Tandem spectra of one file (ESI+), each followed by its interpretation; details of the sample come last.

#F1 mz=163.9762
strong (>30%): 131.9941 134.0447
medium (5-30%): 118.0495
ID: Likely inorganic or metal-containing ion. A better scan would help confirm this. Estimated probability 0.66. Retention time: 18.4 min.

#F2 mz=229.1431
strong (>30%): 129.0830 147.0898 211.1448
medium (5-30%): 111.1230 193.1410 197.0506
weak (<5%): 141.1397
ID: Ion formula probably C12H21O4+. A better scan would help confirm this. Much of the strong signal is not assigned to this ion. Retention time: 18.4 min.

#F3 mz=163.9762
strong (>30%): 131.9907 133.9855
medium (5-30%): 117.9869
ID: Likely inorganic or metal-containing ion. A better scan would help confirm this. Estimated probability 0.75. Retention time: 18.4 min.

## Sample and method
Organism or sample type: Homo sapiens
Instrument: LTQ Orbitrap Velos (Thermo Scientific)
Preparation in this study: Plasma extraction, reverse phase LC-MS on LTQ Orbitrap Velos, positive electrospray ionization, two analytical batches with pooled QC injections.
Sample: material: maternal plasma
Title: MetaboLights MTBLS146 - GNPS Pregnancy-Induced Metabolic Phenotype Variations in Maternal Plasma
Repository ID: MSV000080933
